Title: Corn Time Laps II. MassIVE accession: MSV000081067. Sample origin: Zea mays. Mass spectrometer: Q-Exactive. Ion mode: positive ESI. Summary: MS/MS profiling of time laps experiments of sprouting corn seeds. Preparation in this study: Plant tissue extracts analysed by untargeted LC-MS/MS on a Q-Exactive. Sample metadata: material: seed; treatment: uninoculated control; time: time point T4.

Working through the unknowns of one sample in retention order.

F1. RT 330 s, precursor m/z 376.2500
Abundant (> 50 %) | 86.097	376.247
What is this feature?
Tentative formulas, best first: C19H38NO4S+ (77% of fragment height); C22H34NO4+ (77% of fragment height). Small ions: 86.097 C5H12N+.

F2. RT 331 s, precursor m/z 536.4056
Abundant (> 50 %) | 144.066 [C6H10NO3+]	161.092 [C6H13N2O3+]
Less abundant (15–50 %) | 84.044 [C4H6NO+]	86.097 [C5H12N+]
Which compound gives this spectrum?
Ion formula probably C30H54N3O5+. Likely class: Carboxylic acids and derivatives.

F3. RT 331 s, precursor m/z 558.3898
Abundant (> 50 %) | 120.081 [C8H10N+]	130.050 [C5H8NO3+]	147.076 [C5H11N2O3+]	558.388 [precursor]
Less abundant (15–50 %) | 84.044 [C4H6NO+]	86.097 [C5H12N+]	136.076 [C8H10NO+]
Low abundance (≤ 15 %) | 101.071 [C4H9N2O+]	137.079	349.331
Annotation?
Ion formula probably C30H53N3NaO5+. Another ion of the same compound would help confirm this.

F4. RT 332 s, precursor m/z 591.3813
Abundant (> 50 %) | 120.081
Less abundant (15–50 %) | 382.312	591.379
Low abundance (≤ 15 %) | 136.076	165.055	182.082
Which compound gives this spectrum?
Small ions: 136.076 C8H10NO+, 120.081 C8H10N+.

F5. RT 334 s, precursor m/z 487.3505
Abundant (> 50 %) | 487.352 [precursor]
Low abundance (≤ 15 %) | 112.037 [C3H7NNaO2+]	154.084 [C6H13NNaO2+]	284.235 [C18H31NNa+]	374.267 [C21H37NNaO3+]	397.318 [C24H42N2NaO+ (C3H6O3 lost)]	398.304	416.314
Which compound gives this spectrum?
Ion formula probably C27H48N2NaO4+.
Possible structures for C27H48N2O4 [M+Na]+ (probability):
CCCCCC=CCC=CCCCCCCCC(=O)NC(C(=O)NC(C)C(=O)O)C(C)CC (in silico) 0.13
something else 0.87

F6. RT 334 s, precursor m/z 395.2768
Abundant (> 50 %) | 395.277 [precursor]
Less abundant (15–50 %) | 89.060	195.123 [C8H19O5+]
Low abundance (≤ 15 %) | 90.063	107.070 [C4H11O3+]	133.086	134.089	177.112	196.126	378.332
Identity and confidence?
Tentatively the lipid MG 18:1;O (C21H40O5, [M+Na]+).

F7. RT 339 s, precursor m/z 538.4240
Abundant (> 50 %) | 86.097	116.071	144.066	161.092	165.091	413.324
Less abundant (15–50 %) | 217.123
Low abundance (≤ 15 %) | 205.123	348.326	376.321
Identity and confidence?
Small ions: 161.092 C6H13N2O3+, 144.066 C6H10NO3+, 116.071 C5H10NO2+, 86.097 C5H12N+.

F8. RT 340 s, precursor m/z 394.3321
Abundant (> 50 %) | 86.097 [C5H12N+]	132.102 [C6H14NO2+]
Low abundance (≤ 15 %) | 81.070 [C6H9+]	89.060	95.085 [C7H11+]	140.070 [C7H10NO2+]	353.265
Identity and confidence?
Tentatively the lipid FA 18:2 amide of leucine (C24H43NO3, [M+H]+).

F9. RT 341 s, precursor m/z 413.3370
Abundant (> 50 %) | 210.113 [C11H16NO3+]	228.123 [C11H18NO4+]
Less abundant (15–50 %) | 136.112 [C9H14N+]	150.091 [C9H12NO+]	155.107 [C9H15O2+]	164.107 [C10H14NO+]	168.102 [C9H14NO2+]	182.118 [C10H16NO2+]	266.175
Low abundance (≤ 15 %) | 200.128 [C10H18NO3+]
Best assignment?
Ion formula probably C23H45N2O4+.

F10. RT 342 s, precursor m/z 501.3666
Abundant (> 50 %) | 86.097 [C5H12N+]	501.369 [precursor]
Low abundance (≤ 15 %) | 104.053	120.081 [C8H10N+]	133.032	150.058	324.328 [C21H42NO+]
Annotation?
Ion C28H50N2NaO4+, likely [M+Na]+ of C28H50N2O4; structure open. Another ion of the same compound would help confirm this.

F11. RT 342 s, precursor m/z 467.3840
Abundant (> 50 %) | 86.097 [C5H12N+]
Less abundant (15–50 %) | 116.071 [C5H10NO2+]
Low abundance (≤ 15 %) | 81.070 [C6H9+]	89.060	109.101 [C8H13+]	133.085	193.186	239.148	350.343 [C23H44NO+]	441.505
What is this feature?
Ion formula probably C27H51N2O4+.

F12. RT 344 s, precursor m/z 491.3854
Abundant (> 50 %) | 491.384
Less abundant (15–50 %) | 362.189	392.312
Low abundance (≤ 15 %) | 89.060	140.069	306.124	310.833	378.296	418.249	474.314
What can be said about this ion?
Small ions: 89.060 C4H9O2+.

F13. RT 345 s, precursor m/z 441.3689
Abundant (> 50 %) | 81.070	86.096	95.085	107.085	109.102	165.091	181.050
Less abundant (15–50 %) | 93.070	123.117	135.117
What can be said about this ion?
Small ions: 135.117 C10H15+, 123.117 C9H15+, 109.102 C8H13+, 107.085 C8H11+, 95.085 C7H11+, 93.070 C7H9+, 86.096 C5H12N+, 81.070 C6H9+.

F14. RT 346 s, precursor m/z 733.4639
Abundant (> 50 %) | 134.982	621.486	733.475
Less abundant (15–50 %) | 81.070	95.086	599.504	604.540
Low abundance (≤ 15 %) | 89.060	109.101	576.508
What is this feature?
Small ions: 109.101 C8H13+, 95.086 C7H11+, 89.060 C4H9O2+, 81.070 C6H9+.

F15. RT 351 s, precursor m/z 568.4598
Abundant (> 50 %) | 311.294 [C20H39O2+]	368.352 [C23H46NO2+]	568.458 [precursor]
Less abundant (15–50 %) | 102.091 [C5H12NO+]	123.117 [C9H15+]	438.286
Low abundance (≤ 15 %) | 81.070 [C6H9+]	99.044 [C5H7O2+]	200.128 [C10H18NO3+]	238.144 [C13H20NO3+]
Which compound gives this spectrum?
Ion C33H62NO6+, likely [M+H]+ of C33H61NO6; structure open. Likely class: Fatty Acyls. A better scan would help confirm this.
Possible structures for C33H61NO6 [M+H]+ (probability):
CCCCCCCCCCCCCCCCCC(=O)OCCN1C(C)(C)CC(OC(=O)CCC(=O)O)CC1(C)C (in silico) 0.18
something else 0.82

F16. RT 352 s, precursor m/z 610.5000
Abundant (> 50 %) | 277.216 [C18H29O2+]	295.226 [C18H31O3+]
Less abundant (15–50 %) | 81.070 [C6H9+]	93.070 [C7H9+]	95.086 [C7H11+]	107.085 [C8H11+]	121.101 [C9H13+]	125.096 [C8H13O+]	161.133 [C12H17+]	189.112 [C9H17O4+]
Best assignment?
Ion C36H68NO6+, likely [M+NH4]+ of C36H64O6; structure open.

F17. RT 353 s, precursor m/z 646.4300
Abundant (> 50 %) | 646.429 [precursor]
Less abundant (15–50 %) | 586.408 [C33H57NNaO6+ (C2H4O2 lost)]
Low abundance (≤ 15 %) | 135.094	174.129 [C12H16N+]	234.149 [C14H20NO2+]	244.135	262.251 [C16H33NNa+]	280.155 [C15H22NO4+]	474.286 [C25H41NNaO6+]	526.391 [C33H52NO4+]
Best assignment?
Ion C35H61NNaO8+, likely [M+Na]+ of C35H61NO8; structure open.

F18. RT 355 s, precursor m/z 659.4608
Abundant (> 50 %) | 659.462 [precursor]
Less abundant (15–50 %) | 269.150 [C13H21N2O4+]	599.442
Low abundance (≤ 15 %) | 223.145	241.154 [C12H21N2O3+]	353.208	381.279	487.316 [C26H44N2NaO5+]	577.455
Best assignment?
Ion C36H64N2NaO7+, likely [M+Na]+ of C36H64N2O7; structure open.

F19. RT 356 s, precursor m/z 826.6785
Abundant (> 50 %) | 262.253 [C18H32N+]
Less abundant (15–50 %) | 628.604 [C42H78NO2+]
Low abundance (≤ 15 %) | 94.065 [C6H8N+]	250.253 [C17H32N+]	646.612 [C42H80NO3+]
What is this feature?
Ion C48H92NO9+, likely [M+H]+ of C48H91NO9; structure open. Likely class: Sphingolipids.

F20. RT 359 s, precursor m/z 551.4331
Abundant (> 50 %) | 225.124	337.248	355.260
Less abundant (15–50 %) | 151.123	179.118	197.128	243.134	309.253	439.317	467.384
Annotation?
Small ions: 151.123 C9H15N2+.

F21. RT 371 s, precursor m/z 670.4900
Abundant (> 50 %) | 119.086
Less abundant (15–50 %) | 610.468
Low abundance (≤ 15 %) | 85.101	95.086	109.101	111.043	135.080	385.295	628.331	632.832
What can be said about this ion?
Tentative formulas, best first: C37H68NO9+ (82% of fragment height). Losses from the precursor: C2H4O2 to 610.468. Small ions: 119.086 C9H11+, 109.101 C8H13+, 95.086 C7H11+, 85.101 C6H13+.

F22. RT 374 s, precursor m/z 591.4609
Abundant (> 50 %) | 335.219 [C18H32NaO4+]	591.460 [precursor]
Less abundant (15–50 %) | 195.099 [C9H16NaO3+]	235.131 [C12H20NaO3+]
Which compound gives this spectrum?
Ion formula probably C34H64NaO6+. Another ion of the same compound would help confirm this.

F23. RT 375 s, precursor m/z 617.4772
Abundant (> 50 %) | 335.219 [C18H32NaO4+]	617.478 [precursor]
Less abundant (15–50 %) | 195.099 [C9H16NaO3+]	235.131 [C12H20NaO3+]
Identity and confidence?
Ion C36H66NaO6+, likely [M+Na]+ of C36H66O6; structure open. Likely class: Fatty Acyls.

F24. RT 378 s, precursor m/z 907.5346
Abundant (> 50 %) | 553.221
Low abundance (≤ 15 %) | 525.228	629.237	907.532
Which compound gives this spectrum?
Ion formula probably C55H72N4NaO6+.
Possible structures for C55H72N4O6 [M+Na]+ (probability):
Pheophytin-b, C=Cc1c(C)c2cc3nc(c4c5[nH]c(cc6nc(cc1[nH]2)C(C=O)=C6CC)c(C)c5C(=O)C4C(=O)OC)C(CCC(=O)OCC=C(C)CCCC(C)CCCC(C)CCCC(C)C)C3C 0.30
something else 0.70

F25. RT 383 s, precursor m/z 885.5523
Abundant (> 50 %) | 547.234 [C33H31N4O4+]	607.255 [C35H35N4O6+]
Less abundant (15–50 %) | 606.246 [C35H34N4O6+•]
Low abundance (≤ 15 %) | 473.194	519.240 [C32H31N4O3+]	579.260 [C34H35N4O5+]	885.554 [precursor]
Which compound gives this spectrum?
[M+H]+ of C55H72N4O6; a weak lead is Pheophytin-b, C=Cc1c(C)c2cc3nc(c4c5[nH]c(cc6nc(cc1[nH]2)C(C=O)=C6CC)c(C)c5C(=O)C4C(=O)OC)C(CCC(=O)OCC=C(C)CCCC(C)CCCC(C)CCCC(C)C)C3C or something close to it. Likely class: Tetrapyrroles and derivatives.
Possible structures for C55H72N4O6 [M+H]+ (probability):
Pheophytin-b, C=Cc1c(C)c2cc3nc(c4c5[nH]c(cc6nc(cc1[nH]2)C(C=O)=C6CC)c(C)c5C(=O)C4C(=O)OC)C(CCC(=O)OCC=C(C)CCCC(C)CCCC(C)CCCC(C)C)C3C 0.54
something else 0.46

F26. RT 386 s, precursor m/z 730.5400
Abundant (> 50 %) | 193.086 [C11H13O3+]	221.081 [C12H13O4+]	239.092 [C12H15O5+]	257.102
Less abundant (15–50 %) | 369.226
Low abundance (≤ 15 %) | 165.091 [C10H13O2+]	195.102 [C11H15O3+]	294.132 [C15H20NO5+]	477.318	601.513
Which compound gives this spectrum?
Ion formula probably C40H77NO8P+. A better scan would help confirm this.

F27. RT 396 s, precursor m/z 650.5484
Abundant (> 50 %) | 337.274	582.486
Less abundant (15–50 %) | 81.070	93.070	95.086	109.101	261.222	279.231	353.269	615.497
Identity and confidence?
Tentative formulas, best first: C36H77NO6P+ (100% of fragment height). Losses from the precursor: C5H8 to 582.486. Small ions: 109.101 C8H13+, 95.086 C7H11+, 93.070 C7H9+, 81.070 C6H9+.

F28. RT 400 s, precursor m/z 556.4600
Abundant (> 50 %) | 167.034 [C8H7O4+]
Less abundant (15–50 %) | 185.044 [C8H9O5+]
Low abundance (≤ 15 %) | 87.044 [C4H7O2+]	124.899	125.023 [C6H5O3+]	197.081 [C10H13O4+]	355.704	414.858	474.737
Which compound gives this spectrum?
Ion formula probably C32H62NO6+.

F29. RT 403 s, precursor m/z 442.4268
Abundant (> 50 %) | 186.185 [C11H24NO+]	282.278 [C18H36NO+]	300.289 [C18H38NO2+]	442.427 [precursor]
Low abundance (≤ 15 %) | 81.070 [C6H9+]	270.279 [C17H36NO+]	281.916	361.255
Best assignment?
Probably Cer 27:0;O2, C27H55NO3, as [M+H]+.

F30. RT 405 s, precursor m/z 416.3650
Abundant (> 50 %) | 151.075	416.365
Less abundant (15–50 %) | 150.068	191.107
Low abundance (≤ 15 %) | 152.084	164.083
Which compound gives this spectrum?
Tentative formulas, best first: C24H51NO2P+ (100% of fragment height).
